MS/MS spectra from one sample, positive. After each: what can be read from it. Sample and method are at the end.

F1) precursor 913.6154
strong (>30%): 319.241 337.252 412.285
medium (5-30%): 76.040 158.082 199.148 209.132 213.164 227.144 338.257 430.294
[M+H]+ of C52H84N2O11; a weak lead is CC(CCC(=O)NCC(=O)OC1CCC2(C)C(C1)CC(O)C1C2CC(O)C2(C)C(C(C)CCC(=O)NCC(=O)O)CCC12)C1CCC2C3C(O)CC4CC(O)CCC4(C)C3CC(O)C12C or something close to it. Observed at 5.9 min.
Assigned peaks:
  430.294 C26H40NO4+
  412.285 C26H38NO3+
  337.252 C24H33O+
  319.241 C24H31+
  227.144 C16H19O+
  213.164 C16H21+
  209.132 C16H17+
  199.148 C15H19+
  158.082 C7H12NO3+
  76.040 C2H6NO2+
Candidates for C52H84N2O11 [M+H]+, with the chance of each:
  CC(CCC(=O)NCC(=O)OC1CCC2(C)C(C1)CC(O)C1C2CC(O)C2(C)C(C(C)CCC(=O)NCC(=O)O)CCC12)C1CCC2C3C(O)CC4CC(O)CCC4(C)C3CC(O)C12C 0.37
  other 0.63

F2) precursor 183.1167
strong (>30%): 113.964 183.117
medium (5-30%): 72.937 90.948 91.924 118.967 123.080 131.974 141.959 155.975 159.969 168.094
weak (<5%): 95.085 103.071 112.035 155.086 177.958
Best ion formula, uncertain: C14H15+. May be an in-source fragment. Observed at 4.5 min.

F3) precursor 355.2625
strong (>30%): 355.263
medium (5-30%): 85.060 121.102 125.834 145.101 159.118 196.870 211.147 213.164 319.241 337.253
Best ion formula, uncertain: C24H35O2+. Observed at 4.5 min.
Assigned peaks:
  355.263 precursor
  337.253 C24H33O+ (loss of H2O)
  213.164 C16H21+
  211.147 C16H19+
  159.118 C12H15+
  145.101 C11H13+
  121.102 C9H13+

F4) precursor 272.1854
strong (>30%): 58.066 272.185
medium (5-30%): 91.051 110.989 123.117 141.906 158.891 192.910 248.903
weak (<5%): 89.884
Likely formula C14H25NO4 ([M+H]+, ion C14H26NO4+). Likely class: Fatty Acyls. A better scan would help confirm this. Observed at 2.2 min.
Assigned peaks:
  272.185 precursor
  123.117 C9H15+
  58.066 C3H8N+
Candidates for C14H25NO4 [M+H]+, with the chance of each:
  COC(=O)CCC(=O)OC1CC(C)(C)NC(C)(C)C1 0.22
  CC1(C)CC(OC(=O)CCCC(=O)O)CC(C)(C)N1 0.20
  CC(CC(=O)OC1CC(C)(C)NC(C)(C)C1)C(=O)O 0.04
  other 0.54

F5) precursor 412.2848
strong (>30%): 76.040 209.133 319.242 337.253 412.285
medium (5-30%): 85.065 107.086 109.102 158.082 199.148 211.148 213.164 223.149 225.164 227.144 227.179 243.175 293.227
Likely formula C26H41NO5 ([M+H-2H2O]+, ion C26H38NO3+). Observed at 4.7 min.
Assigned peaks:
  412.285 precursor
  337.253 C24H33O+ (loss of C2H5NO2)
  319.242 C24H31+ (loss of C2H7NO3)
  293.227 C22H29+
  243.175 C17H23O+
  227.179 C17H23+
  227.144 C16H19O+
  225.164 C17H21+
  223.149 C17H19+
  213.164 C16H21+
  211.148 C16H19+
  209.133 C16H17+
  199.148 C15H19+
  158.082 C7H12NO3+
  109.102 C8H13+
  107.086 C8H11+
  85.065 C5H9O+
  76.040 C2H6NO2+

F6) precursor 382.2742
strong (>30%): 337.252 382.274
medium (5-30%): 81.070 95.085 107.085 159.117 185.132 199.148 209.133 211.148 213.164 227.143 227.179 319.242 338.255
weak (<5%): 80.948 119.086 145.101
Best ion formula, uncertain: C25H36NO2+. Observed at 5.0 min.
Assigned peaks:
  382.274 precursor
  337.252 C24H33O+ (loss of CH3NO)
  319.242 C24H31+ (loss of CH5NO2)
  227.179 C17H23+
  227.143 C16H19O+
  213.164 C16H21+
  211.148 C16H19+
  209.133 C16H17+
  199.148 C15H19+
  185.132 C14H17+
  159.117 C12H15+
  145.101 C11H13+
  119.086 C9H11+
  107.085 C8H11+
  95.085 C7H11+
  81.070 C6H9+

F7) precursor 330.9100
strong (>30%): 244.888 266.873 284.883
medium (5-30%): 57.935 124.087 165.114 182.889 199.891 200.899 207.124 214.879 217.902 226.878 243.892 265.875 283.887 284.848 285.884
Likely inorganic or metal-containing ion. Observed at 11.9 min.

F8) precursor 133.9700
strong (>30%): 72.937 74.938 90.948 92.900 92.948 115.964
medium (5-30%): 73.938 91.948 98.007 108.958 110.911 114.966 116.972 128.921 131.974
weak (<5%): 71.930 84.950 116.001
Likely inorganic or metal-containing ion. Observed at 12.3 min.

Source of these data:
Acquired on: Q Exactive
This injection: material: glycocholic acid; method: C18 reverse phase, positive ESI, Q Exactive; run type: standard
Study: ONR Primary Bile acids
Tags: GNPS, Metabolomics, Bile acids
